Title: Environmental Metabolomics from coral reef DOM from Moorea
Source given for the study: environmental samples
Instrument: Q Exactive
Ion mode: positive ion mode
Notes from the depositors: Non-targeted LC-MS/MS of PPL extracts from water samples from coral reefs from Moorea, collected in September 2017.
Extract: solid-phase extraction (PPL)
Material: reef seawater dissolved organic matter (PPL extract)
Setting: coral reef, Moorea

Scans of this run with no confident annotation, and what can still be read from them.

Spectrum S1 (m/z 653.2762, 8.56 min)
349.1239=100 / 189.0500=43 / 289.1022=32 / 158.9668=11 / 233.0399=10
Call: Ranked ion formulas (unconfirmed): C29H50O12PS+, score 0.67. Top candidate: [M+H]+ of C29H49O12PS.

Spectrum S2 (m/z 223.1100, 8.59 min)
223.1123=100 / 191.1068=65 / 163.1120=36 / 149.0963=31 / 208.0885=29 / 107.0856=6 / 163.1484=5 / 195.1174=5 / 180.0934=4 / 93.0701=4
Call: Best ion formula, uncertain: C16H15O+.

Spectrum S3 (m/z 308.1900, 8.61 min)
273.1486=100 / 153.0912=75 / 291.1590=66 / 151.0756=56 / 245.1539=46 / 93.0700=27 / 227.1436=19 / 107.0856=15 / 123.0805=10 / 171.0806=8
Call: Best ion formula, uncertain: C14H30NO4S+. Another ion of the same compound would help confirm this.

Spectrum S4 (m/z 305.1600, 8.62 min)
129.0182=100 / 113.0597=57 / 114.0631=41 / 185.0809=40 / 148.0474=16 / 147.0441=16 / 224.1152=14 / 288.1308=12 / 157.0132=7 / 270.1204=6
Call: [M+H]+ of C14H24O7; a weak lead is 1,3-Dibutyl citrate, CCCCOC(=O)CC(O)(CC(=O)OCCCC)C(=O)O or something close to it. Class: Carboxylic acids and derivatives.
Annotated peaks: 185.0809 C9H13O4+; 157.0132 C6H5O5+; 147.0441 C9H7O2+; 129.0182 C5H5O4+; 113.0597 C6H9O2+
Structure candidates for C14H24O7 [M+H]+, most likely first: 5-butoxy-3-butoxycarbonyl-3-hydroxy-5-oxopentanoic acid, CCCCOC(=O)CC(O)(CC(=O)O)C(=O)OCCCC: 0.18; 1,3-Dibutyl citrate, CCCCOC(=O)CC(O)(CC(=O)OCCCC)C(=O)O: 0.10; CCCCOC(=O)CC(O)(CC(=O)OCC)C(=O)OCC: 0.08; other: 0.64

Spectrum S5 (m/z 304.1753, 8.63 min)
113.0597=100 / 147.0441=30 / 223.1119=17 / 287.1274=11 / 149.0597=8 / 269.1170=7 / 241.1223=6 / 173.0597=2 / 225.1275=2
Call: Tentatively C=C(C)C(=O)OCCOCCOCCOC(=O)C(=C)C (C14H22O6, [M+NH4]+).
Annotated peaks: 149.0597 C9H9O2+; 147.0441 C9H7O2+; 113.0597 C6H9O2+
Structure candidates for C14H22O6 [M+NH4]+, most likely first: C=C(C)C(=O)OCCOCCOCCOC(=O)C(=C)C: 0.66; other: 0.34

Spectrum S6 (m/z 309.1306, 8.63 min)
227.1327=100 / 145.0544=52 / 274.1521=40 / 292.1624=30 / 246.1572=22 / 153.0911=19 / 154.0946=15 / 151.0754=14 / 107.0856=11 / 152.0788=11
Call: By mass alone: 107.0856 C8H11+.

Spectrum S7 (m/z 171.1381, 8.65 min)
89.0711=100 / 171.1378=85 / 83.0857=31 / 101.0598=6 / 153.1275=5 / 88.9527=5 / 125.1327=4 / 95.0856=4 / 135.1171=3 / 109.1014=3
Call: C10H19O2+; most likely C10H18O2 as [M+H]+. No structure assigned.

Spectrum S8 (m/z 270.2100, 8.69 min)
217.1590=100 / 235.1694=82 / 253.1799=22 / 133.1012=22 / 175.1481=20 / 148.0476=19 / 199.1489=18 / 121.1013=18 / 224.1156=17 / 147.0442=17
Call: No annotation.

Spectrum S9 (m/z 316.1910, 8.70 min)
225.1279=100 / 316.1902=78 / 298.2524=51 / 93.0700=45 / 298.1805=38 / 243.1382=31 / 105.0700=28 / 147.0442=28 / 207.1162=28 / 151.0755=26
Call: C19H26NO3+; most likely C19H25NO3 as [M+H]+. No structure assigned.
Annotated peaks: 316.1902 C19H26NO3+ precursor; 298.1805 C19H24NO2+; 243.1382 C16H19O2+; 225.1279 C16H17O+; 207.1162 C16H15+; 151.0755 C9H11O2+; 147.0442 C9H7O2+; 105.0700 C8H9+; 93.0700 C7H9+

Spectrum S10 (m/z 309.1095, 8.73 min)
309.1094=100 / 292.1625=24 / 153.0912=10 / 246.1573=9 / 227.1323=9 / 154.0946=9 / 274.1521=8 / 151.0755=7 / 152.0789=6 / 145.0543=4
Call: Best ion formula, uncertain: C17H18NaO4+. Another ion of the same compound would help confirm this.

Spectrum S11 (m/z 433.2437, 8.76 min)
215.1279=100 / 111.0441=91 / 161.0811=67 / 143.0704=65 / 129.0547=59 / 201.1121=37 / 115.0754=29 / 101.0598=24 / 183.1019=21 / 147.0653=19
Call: C21H37O9+; most likely C21H36O9 as [M+H]+. No structure assigned.
Annotated peaks: 215.1279 C11H19O4+; 201.1121 C10H17O4+; 183.1019 C10H15O3+; 161.0811 C7H13O4+; 147.0653 C6H11O4+; 143.0704 C7H11O3+; 129.0547 C6H9O3+; 115.0754 C6H11O2+; 111.0441 C6H7O2+; 101.0598 C5H9O2+

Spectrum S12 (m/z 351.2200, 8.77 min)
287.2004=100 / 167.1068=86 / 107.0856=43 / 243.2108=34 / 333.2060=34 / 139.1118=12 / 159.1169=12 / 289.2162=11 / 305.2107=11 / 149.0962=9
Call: Ranked ion formulas (unconfirmed): C19H32N2O2P+, score 0.14. By mass alone: 159.1169 C12H15+, 149.0962 C10H13O+, 139.1118 C9H15O+, 107.0856 C8H11+.

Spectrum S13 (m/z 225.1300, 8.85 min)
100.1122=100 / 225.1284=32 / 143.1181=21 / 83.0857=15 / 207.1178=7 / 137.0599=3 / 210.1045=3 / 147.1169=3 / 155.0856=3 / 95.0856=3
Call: By mass alone: 83.0857 C6H11+.

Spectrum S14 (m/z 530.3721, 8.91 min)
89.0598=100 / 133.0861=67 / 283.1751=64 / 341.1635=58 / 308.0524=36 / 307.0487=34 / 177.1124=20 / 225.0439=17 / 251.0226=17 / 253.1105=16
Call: Best ion formula, uncertain: C25H56NO8S+.
Annotated peaks: 283.1751 C12H27O7+; 253.1105 C10H21O5S+; 225.0439 C7H13O6S+; 177.1124 C8H17O4+; 133.0861 C6H13O3+; 89.0598 C4H9O2+

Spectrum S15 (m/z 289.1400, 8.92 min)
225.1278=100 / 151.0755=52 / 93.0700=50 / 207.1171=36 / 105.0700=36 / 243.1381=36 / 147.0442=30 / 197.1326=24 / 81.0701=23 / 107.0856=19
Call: By mass alone: 107.0856 C8H11+, 105.0700 C8H9+, 93.0700 C7H9+, 81.0701 C6H9+.

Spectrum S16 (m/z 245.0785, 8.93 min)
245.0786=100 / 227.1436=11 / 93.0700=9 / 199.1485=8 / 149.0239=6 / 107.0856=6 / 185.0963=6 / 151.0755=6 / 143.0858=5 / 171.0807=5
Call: C12H14NaO4+; most likely C12H14O4 as [M+Na]+. No structure assigned.
Annotated peaks: 245.0786 C12H14NaO4+ precursor; 171.0807 C12H11O+; 151.0755 C9H11O2+; 149.0239 C8H5O3+; 143.0858 C11H11+; 107.0856 C8H11+; 93.0700 C7H9+

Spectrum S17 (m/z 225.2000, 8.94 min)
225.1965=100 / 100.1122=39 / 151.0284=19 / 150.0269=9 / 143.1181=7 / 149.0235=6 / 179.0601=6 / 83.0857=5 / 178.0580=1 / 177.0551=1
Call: No annotation.

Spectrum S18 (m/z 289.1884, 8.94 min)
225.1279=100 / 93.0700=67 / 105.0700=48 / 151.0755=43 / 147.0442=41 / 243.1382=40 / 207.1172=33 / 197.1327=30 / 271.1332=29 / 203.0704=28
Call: By mass alone: 105.0700 C8H9+, 93.0700 C7H9+.

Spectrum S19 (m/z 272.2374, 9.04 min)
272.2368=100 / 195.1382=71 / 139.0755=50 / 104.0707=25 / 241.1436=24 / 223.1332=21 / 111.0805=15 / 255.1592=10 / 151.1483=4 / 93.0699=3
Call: By mass alone: 151.1483 C11H19+.

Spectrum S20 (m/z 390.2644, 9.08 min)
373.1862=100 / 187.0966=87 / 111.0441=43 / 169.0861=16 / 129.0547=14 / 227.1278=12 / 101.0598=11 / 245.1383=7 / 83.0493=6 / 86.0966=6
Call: Best ion formula, uncertain: C23H36NO4+. This scan alone may not settle the call.
Annotated peaks: 227.1278 C12H19O4+; 187.0966 C9H15O4+; 169.0861 C9H13O3+; 129.0547 C6H9O3+; 111.0441 C6H7O2+; 101.0598 C5H9O2+; 86.0966 C5H12N+; 83.0493 C5H7O+

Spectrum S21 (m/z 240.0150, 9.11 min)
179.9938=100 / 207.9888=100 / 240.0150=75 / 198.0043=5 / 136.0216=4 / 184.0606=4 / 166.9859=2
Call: [M+H]+ of C10H9NO2S2, probably methyl 2-(1,3-benzothiazol-2-ylsulfanyl)acetate, COC(=O)CSc1nc2ccccc2s1. Class: Benzothiazoles.
Annotated peaks: 240.0150 C10H10NO2S2+ precursor; 207.9888 C9H6NOS2+; 198.0043 C8H8NOS2+; 179.9938 C8H6NS2+; 136.0216 C7H6NS+
Structure candidates for C10H9NO2S2 [M+H]+, most likely first: methyl 2-(1,3-benzothiazol-2-ylsulfanyl)acetate, COC(=O)CSc1nc2ccccc2s1: 0.80; other: 0.20

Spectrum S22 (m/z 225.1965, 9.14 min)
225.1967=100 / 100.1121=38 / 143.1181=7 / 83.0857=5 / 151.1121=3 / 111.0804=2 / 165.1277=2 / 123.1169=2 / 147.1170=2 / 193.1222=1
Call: [M+H]+ of C13H24N2O; probably Dicyclohexylurea, O=C(NC1CCCCC1)NC1CCCCC1 or a near isomer. Class: Organic carbonic acids and derivatives.
Annotated peaks: 225.1967 C13H25N2O+ precursor; 165.1277 C11H17O+; 151.1121 C10H15O+; 147.1170 C11H15+; 143.1181 C7H15N2O+; 123.1169 C9H15+; 111.0804 C7H11O+; 100.1121 C6H14N+; 83.0857 C6H11+
Structure candidates for C13H24N2O [M+H]+, most likely first: Dicyclohexylurea, O=C(NC1CCCCC1)NC1CCCCC1: 0.35; other: 0.65

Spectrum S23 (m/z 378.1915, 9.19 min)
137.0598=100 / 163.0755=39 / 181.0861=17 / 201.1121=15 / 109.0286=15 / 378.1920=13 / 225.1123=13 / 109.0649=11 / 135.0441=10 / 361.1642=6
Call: Tentatively Dibenzo-18-crown-6, c1ccc2c(c1)OCCOCCOc1ccccc1OCCOCCO2 (C20H24O6, [M+NH4]+). Class: Organooxygen compounds.
Annotated peaks: 378.1920 C20H28NO6+ precursor; 361.1642 C20H25O6+; 225.1123 C12H17O4+; 201.1121 C10H17O4+; 181.0861 C10H13O3+; 163.0755 C10H11O2+; 137.0598 C8H9O2+; 135.0441 C8H7O2+; 109.0649 C7H9O+; 109.0286 C6H5O2+
Structure candidates for C20H24O6 [M+NH4]+, most likely first: Dibenzo-18-crown-6, c1ccc2c(c1)OCCOCCOc1ccccc1OCCOCCO2: 0.69; c1ccc2c(c1)OCCOCCOCCOc1ccccc1OCCO2: 0.07; other: 0.24

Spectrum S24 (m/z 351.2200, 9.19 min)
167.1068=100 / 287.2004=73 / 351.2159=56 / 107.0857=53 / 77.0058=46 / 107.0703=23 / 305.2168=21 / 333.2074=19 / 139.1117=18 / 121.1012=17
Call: By mass alone: 139.1117 C9H15O+, 121.1012 C9H13+, 107.0857 C8H11+, 107.0703 C4H11O3+.

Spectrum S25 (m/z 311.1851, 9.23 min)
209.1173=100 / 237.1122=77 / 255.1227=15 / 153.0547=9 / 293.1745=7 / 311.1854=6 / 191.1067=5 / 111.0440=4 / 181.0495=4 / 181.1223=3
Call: C17H27O5+; most likely C17H26O5 as [M+H]+. No structure assigned.
Annotated peaks: 311.1854 C17H27O5+ precursor; 293.1745 C17H25O4+; 255.1227 C13H19O5+; 237.1122 C13H17O4+; 209.1173 C12H17O3+; 191.1067 C12H15O2+; 181.0495 C9H9O4+; 153.0547 C8H9O3+; 111.0440 C6H7O2+

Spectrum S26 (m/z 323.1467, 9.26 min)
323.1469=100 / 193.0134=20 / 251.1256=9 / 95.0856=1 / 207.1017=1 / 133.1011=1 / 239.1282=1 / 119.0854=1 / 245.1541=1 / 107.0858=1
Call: Best ion formula, uncertain: C15H24NaO6+. This scan alone may not settle the call.

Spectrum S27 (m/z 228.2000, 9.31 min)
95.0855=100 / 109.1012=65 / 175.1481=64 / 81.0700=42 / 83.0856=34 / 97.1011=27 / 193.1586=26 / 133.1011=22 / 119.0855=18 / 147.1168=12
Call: No annotation.

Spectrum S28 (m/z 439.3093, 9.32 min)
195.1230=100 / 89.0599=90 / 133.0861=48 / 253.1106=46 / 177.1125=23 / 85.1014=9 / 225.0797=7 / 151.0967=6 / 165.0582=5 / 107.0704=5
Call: Ranked ion formulas (unconfirmed): C22H47O6S+, score 0.47. By mass alone: 151.0967 C6H15O4+, 133.0861 C6H13O3+, 89.0599 C4H9O2+, 85.1014 C6H13+. Commonly read as 133.0861 (polyethylene glycol unit), 89.0599 (polyethylene glycol unit), though other structures fit.

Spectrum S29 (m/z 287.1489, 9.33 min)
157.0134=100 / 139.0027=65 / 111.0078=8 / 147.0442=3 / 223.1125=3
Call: C14H23O6+; most likely C14H22O6 as [M+H]+. No structure assigned. Class: Carboxylic acids and derivatives.
Annotated peaks: 157.0134 C6H5O5+; 111.0078 C5H3O3+

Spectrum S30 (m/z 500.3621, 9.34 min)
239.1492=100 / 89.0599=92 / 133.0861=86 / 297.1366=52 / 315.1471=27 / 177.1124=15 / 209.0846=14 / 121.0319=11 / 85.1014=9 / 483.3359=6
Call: By mass alone: 133.0861 C6H13O3+, 89.0599 C4H9O2+, 85.1014 C6H13+. Commonly read as 133.0861 (polyethylene glycol unit), 89.0599 (polyethylene glycol unit), though other structures fit.

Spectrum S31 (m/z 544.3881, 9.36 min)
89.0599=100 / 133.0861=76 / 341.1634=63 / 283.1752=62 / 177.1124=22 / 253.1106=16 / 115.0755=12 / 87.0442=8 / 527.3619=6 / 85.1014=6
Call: By mass alone: 133.0861 C6H13O3+, 115.0755 C6H11O2+, 89.0599 C4H9O2+, 87.0442 C4H7O2+, 85.1014 C6H13+. Commonly read as 133.0861 (polyethylene glycol unit), 89.0599 (polyethylene glycol unit), though other structures fit.

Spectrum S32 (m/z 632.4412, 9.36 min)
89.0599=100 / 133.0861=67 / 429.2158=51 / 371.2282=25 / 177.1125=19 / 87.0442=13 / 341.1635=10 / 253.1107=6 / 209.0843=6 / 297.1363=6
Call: By mass alone: 133.0861 C6H13O3+, 89.0599 C4H9O2+, 87.0442 C4H7O2+. Commonly read as 133.0861 (polyethylene glycol unit), 89.0599 (polyethylene glycol unit), though other structures fit.

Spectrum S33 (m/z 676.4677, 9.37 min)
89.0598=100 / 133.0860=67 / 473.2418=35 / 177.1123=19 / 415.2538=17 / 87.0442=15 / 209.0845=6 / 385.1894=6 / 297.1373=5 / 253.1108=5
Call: By mass alone: 133.0860 C6H13O3+, 89.0598 C4H9O2+, 87.0442 C4H7O2+. Commonly read as 133.0860 (polyethylene glycol unit), 89.0598 (polyethylene glycol unit), though other structures fit.

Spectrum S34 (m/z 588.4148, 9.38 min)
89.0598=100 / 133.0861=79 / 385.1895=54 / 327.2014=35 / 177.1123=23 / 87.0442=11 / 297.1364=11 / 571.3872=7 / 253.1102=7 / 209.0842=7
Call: Best ion formula, uncertain: C28H62NO9S+.
Annotated peaks: 571.3872 C28H59O9S+; 327.2014 C14H31O8+; 209.0842 C8H17O4S+; 177.1123 C8H17O4+; 133.0861 C6H13O3+; 89.0598 C4H9O2+; 87.0442 C4H7O2+
